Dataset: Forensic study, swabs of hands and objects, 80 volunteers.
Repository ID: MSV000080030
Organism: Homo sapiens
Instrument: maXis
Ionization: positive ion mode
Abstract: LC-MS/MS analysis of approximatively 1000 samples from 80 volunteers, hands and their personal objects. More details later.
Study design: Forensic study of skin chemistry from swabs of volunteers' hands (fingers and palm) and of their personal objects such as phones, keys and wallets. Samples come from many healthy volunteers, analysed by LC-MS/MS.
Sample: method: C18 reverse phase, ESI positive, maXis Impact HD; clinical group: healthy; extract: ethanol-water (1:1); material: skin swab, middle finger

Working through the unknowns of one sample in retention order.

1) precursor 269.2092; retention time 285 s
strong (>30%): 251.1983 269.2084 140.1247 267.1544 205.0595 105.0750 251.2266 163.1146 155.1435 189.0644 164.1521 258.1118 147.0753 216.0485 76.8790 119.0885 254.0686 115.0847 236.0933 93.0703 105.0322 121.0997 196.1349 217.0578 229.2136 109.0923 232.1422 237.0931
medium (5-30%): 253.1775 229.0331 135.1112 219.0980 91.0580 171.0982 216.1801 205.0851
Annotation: Mass differences fit H2O to 251.1983. Fragments: 253.1775 C15H25O3+, 251.1983 C16H27O2+, 155.1435 C10H19O+, 121.0997 C9H13+, 105.0322 C7H5O+, 93.0703 C7H9+. Ion formula probably C16H29O3+. Some main peaks are unassigned, so the spectrum may be mixed.

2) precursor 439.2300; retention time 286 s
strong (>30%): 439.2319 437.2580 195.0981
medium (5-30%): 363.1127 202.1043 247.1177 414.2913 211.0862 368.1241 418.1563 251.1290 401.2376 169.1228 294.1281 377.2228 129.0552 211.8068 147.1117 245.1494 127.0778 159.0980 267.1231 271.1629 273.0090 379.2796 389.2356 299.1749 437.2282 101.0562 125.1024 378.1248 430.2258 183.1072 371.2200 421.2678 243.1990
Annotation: Small ions: 169.1228 C10H17O2+, 147.1117 C6H15N2O2+. No formula scored well. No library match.

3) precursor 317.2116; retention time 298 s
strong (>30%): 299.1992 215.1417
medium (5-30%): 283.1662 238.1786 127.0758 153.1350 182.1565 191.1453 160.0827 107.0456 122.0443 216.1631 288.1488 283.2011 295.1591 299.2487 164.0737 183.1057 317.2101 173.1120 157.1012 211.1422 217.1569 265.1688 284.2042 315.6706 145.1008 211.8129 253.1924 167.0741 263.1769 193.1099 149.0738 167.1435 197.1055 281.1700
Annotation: Ion formula probably C20H29O3+. Some main peaks are unassigned, so the spectrum may be mixed.

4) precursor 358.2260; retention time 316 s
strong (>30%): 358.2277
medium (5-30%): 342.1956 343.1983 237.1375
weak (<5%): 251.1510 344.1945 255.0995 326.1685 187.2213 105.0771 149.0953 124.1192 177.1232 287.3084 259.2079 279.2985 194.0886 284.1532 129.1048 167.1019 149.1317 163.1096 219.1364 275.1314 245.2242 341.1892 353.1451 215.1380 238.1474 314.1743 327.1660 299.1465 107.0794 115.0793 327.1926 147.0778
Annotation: Ion formula probably C24H28N3+.

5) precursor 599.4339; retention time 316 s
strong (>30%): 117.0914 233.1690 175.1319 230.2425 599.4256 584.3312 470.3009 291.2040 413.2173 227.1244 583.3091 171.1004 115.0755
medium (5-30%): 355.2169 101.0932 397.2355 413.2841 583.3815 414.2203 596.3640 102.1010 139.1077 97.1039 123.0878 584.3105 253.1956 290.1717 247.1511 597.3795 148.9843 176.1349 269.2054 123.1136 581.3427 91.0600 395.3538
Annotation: Ion formula probably C30H63O11+. A better scan would help confirm this. Some main peaks are unassigned, so the spectrum may be mixed.

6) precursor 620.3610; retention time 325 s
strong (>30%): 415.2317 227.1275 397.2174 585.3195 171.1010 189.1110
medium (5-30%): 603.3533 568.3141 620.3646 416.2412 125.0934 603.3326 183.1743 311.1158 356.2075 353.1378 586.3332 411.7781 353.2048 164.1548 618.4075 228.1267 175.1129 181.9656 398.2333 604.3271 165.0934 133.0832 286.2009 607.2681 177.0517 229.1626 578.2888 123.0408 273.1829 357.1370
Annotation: Mass differences fit NH3 to 603.3326. Ion formula probably C30H54NO12+. Another ion of the same compound would help confirm this.

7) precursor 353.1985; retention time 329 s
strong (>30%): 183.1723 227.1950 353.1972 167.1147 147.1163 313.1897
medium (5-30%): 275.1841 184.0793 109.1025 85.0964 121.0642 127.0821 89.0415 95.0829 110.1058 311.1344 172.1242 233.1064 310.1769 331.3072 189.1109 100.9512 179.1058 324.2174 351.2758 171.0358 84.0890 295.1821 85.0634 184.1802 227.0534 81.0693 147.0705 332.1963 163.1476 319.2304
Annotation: Small ions: 163.1476 C12H19+, 147.1163 C11H15+, 81.0693 C6H9+. No formula scored well. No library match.

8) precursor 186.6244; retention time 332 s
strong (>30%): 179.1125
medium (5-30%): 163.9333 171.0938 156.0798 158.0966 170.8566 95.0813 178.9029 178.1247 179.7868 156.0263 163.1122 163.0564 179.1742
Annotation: No formula scored well. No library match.

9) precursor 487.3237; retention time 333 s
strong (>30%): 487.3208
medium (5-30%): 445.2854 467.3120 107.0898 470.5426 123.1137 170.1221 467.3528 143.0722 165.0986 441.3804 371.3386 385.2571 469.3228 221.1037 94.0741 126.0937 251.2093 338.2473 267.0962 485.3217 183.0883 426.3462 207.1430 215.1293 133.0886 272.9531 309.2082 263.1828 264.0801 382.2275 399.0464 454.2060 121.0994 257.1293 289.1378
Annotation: Ion formula probably C24H48NaO8+. Another ion of the same compound would help confirm this.

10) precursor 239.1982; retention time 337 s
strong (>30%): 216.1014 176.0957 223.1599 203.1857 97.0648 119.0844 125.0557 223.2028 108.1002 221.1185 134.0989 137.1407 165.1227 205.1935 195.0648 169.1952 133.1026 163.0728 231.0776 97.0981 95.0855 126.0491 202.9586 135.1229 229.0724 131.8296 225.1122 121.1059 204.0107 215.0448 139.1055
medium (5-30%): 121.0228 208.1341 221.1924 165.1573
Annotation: Small ions: 169.1952 C12H25+. No formula scored well. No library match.

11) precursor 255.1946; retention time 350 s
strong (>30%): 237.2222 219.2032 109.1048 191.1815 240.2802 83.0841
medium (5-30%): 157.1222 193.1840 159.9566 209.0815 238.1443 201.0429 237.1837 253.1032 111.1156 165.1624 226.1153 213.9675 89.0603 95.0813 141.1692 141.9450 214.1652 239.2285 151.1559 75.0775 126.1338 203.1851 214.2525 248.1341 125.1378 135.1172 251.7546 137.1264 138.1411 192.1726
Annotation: Mass differences fit H2O to 237.1837. Ion formula C15H27O3+; adduct and structure open. Some main peaks are unassigned, so the spectrum may be mixed.

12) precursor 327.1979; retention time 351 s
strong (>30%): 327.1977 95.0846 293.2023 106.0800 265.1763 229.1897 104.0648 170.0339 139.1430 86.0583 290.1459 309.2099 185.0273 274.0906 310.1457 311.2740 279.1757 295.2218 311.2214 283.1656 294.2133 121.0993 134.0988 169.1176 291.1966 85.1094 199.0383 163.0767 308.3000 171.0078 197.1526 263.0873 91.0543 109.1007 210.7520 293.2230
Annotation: Ion formula probably C18H31O3S+. Some main peaks are unassigned, so the spectrum may be mixed.

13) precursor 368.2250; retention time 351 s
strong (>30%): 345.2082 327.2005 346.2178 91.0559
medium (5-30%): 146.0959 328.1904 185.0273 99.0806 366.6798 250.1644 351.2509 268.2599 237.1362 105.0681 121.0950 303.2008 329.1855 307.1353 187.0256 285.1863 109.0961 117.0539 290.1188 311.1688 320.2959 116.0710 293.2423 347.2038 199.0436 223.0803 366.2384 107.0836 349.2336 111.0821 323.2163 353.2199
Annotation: Small ions: 146.0959 C10H12N+, 117.0539 C5H9O3+, 116.0710 C5H10NO2+, 99.0806 C6H11O+. No formula scored well. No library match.

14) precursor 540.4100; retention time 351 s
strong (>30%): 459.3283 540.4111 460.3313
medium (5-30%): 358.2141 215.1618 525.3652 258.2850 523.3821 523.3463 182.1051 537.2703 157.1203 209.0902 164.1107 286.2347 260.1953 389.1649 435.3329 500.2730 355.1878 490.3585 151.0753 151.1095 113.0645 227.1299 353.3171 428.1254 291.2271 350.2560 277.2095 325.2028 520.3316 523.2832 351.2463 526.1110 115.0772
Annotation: Mass differences fit NH3 to 523.3821. Ion formula probably C27H58NO9+. Another ion of the same compound would help confirm this. Some main peaks are unassigned, so the spectrum may be mixed.

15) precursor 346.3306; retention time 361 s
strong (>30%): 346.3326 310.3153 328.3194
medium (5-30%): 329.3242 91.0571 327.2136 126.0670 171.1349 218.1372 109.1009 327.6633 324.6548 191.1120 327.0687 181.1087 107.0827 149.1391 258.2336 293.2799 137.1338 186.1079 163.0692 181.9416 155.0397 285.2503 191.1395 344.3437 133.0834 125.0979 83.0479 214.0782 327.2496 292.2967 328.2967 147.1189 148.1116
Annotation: Mass differences fit H2O to 328.3194. Ion formula probably C20H44NO3+. Some main peaks are unassigned, so the spectrum may be mixed.

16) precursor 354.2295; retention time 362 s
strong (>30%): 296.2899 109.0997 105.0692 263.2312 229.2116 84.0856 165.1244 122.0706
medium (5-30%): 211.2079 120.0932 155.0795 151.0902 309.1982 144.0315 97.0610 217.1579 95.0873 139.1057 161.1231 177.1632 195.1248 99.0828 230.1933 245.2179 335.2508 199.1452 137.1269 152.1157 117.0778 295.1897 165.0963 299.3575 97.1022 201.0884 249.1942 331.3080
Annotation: Small ions: 105.0692 C8H9+. No formula scored well. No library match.
